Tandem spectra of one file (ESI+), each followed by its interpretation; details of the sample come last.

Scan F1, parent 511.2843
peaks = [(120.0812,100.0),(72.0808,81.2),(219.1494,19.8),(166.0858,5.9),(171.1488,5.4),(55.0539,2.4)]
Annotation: By mass alone: 120.0812 C8H10N+, 72.0808 C4H10N+. Often a marker: 120.0812 (phenylalanine immonium); isomers are possible. Ranked ion formulas (unconfirmed): C22H43N2O11+ (97% of fragment height). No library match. Retention time: 5.0 min.

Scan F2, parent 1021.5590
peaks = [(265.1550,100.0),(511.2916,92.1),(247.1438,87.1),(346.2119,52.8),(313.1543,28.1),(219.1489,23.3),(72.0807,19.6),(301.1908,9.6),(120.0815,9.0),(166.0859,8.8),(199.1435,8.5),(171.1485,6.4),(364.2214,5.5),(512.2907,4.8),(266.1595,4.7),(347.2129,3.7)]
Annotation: By mass alone: 120.0815 C8H10N+, 72.0807 C4H10N+. No formula scored well. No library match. Retention time: 5.0 min.

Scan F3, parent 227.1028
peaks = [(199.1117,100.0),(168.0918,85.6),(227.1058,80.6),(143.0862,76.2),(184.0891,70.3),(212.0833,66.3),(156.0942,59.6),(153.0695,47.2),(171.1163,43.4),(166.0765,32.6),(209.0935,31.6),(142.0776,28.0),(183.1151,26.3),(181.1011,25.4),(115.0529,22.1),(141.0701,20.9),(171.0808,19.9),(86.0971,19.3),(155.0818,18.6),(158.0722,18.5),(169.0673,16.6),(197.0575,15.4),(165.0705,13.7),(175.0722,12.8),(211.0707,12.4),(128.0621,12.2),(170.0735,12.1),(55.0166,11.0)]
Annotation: Precursor loses H2O to 209.0935. By mass alone: 171.1163 C13H15+, 86.0971 C5H12N+. Often a marker: 86.0971 (leucine or isoleucine immonium); isomers are possible. No formula scored well. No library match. Retention time: 5.0 min.

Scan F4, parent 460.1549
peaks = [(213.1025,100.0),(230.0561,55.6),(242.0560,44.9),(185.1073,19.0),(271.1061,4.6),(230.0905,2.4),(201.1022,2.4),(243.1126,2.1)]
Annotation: Ranked ion formulas (unconfirmed): C18H26N3O11+ (97% of fragment height). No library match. Retention time: 5.0 min.

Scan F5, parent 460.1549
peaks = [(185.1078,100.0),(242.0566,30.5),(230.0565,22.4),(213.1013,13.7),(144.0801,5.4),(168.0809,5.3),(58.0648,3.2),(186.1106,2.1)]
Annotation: By mass alone: 144.0801 C10H10N+. Ranked ion formulas (unconfirmed): C18H26N3O11+ (92% of fragment height). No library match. Retention time: 5.0 min.

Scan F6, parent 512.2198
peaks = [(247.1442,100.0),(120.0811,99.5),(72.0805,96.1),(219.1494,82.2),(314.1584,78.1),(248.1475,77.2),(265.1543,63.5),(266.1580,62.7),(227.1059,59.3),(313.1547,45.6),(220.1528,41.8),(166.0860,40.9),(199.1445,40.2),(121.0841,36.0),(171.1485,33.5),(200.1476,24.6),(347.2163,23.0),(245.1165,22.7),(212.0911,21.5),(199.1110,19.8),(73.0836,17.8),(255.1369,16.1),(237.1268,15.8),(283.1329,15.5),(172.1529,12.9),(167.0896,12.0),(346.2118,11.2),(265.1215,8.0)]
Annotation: By mass alone: 120.0811 C8H10N+, 72.0805 C4H10N+. Often a marker: 120.0811 (phenylalanine immonium); isomers are possible. No formula scored well. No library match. Retention time: 5.0 min.

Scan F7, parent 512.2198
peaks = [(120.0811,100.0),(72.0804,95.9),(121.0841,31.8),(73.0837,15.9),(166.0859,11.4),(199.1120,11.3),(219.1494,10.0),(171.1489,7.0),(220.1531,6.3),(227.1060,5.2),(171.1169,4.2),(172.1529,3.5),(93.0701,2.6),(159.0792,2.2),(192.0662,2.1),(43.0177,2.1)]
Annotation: By mass alone: 120.0811 C8H10N+, 72.0804 C4H10N+. Often a marker: 120.0811 (phenylalanine immonium); isomers are possible. No formula scored well. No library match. Retention time: 5.0 min.

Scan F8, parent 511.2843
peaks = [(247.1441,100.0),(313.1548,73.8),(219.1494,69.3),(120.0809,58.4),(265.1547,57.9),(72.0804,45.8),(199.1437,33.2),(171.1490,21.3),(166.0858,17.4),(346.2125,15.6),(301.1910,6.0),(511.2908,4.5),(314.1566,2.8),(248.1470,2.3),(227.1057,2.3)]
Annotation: By mass alone: 120.0809 C8H10N+, 72.0804 C4H10N+. Often a marker: 120.0809 (phenylalanine immonium); isomers are possible. No formula scored well. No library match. Retention time: 5.0 min.

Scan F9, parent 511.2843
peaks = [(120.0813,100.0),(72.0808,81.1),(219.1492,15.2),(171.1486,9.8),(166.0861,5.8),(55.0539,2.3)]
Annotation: By mass alone: 120.0813 C8H10N+, 72.0808 C4H10N+. Often a marker: 120.0813 (phenylalanine immonium); isomers are possible. Ranked ion formulas (unconfirmed): C22H43N2O11+ (96% of fragment height). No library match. Retention time: 5.0 min.

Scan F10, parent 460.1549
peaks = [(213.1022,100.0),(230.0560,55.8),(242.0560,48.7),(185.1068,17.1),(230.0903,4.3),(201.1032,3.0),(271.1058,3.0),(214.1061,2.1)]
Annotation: Ranked ion formulas (unconfirmed): C18H26N3O11+ (90% of fragment height). The first would be C18H25N3O11 as [M+H]+. If C18H26N3O11+: assigned ions: 242.0560 C12H8N3O3+, 230.0560 C11H8N3O3+, 213.1022 C13H13N2O+, 185.1068 C12H13N2+. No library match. Retention time: 5.0 min.

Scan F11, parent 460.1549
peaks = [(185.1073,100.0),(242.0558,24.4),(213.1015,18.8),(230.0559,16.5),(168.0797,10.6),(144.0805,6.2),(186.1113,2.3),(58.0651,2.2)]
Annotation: By mass alone: 144.0805 C10H10N+. Ranked ion formulas (unconfirmed): C18H26N3O11+ (97% of fragment height). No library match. Retention time: 5.0 min.

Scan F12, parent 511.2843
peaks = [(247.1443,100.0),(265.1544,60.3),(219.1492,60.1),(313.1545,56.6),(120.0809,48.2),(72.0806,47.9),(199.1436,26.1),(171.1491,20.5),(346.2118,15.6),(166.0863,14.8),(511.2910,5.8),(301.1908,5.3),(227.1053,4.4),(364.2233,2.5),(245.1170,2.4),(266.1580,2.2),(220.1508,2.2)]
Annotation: By mass alone: 120.0809 C8H10N+, 72.0806 C4H10N+. Often a marker: 120.0809 (phenylalanine immonium); isomers are possible. No formula scored well. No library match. Retention time: 5.0 min.

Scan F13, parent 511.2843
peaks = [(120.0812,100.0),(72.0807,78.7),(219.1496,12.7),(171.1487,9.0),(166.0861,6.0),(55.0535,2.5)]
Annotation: By mass alone: 120.0812 C8H10N+, 72.0807 C4H10N+. Often a marker: 120.0812 (phenylalanine immonium); isomers are possible. Ranked ion formulas (unconfirmed): C22H43N2O11+ (96% of fragment height). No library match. Retention time: 5.0 min.

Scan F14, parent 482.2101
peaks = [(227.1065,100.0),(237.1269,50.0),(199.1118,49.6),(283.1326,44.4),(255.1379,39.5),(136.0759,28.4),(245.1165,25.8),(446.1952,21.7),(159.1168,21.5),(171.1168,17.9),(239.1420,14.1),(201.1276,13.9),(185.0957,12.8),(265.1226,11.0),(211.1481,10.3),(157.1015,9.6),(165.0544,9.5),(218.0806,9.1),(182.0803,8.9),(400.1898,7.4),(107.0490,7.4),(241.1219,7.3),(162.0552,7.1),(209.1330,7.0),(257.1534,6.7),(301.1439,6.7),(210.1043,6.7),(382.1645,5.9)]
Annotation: By mass alone: 171.1168 C13H15+, 159.1168 C12H15+, 157.1015 C12H13+, 136.0759 C8H10NO+. Often a marker: 136.0759 (tyrosine immonium); isomers are possible. No formula scored well. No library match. Retention time: 5.1 min.

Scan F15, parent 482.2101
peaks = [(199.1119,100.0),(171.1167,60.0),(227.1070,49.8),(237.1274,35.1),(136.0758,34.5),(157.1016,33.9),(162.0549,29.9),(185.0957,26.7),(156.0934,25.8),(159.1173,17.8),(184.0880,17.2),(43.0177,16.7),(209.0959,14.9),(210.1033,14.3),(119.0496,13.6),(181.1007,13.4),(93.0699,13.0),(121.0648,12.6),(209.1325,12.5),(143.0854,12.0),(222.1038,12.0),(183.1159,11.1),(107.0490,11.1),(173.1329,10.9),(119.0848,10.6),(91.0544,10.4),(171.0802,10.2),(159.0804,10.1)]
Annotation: By mass alone: 173.1329 C13H17+, 171.1167 C13H15+, 159.1173 C12H15+, 157.1016 C12H13+, 143.0854 C11H11+, 136.0758 C8H10NO+, 119.0848 C9H11+, 93.0699 C7H9+, 91.0544 C7H7+, 43.0177 C2H3O+. Often a marker: 136.0758 (tyrosine immonium); isomers are possible. Ranked ion formulas (unconfirmed): C34H28NO2+ (100% of fragment height). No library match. Retention time: 5.1 min.

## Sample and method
Organism: Penicillium atrosanguineum
Mass spectrometer: 6545 Q-TOF LC/MS
Preparation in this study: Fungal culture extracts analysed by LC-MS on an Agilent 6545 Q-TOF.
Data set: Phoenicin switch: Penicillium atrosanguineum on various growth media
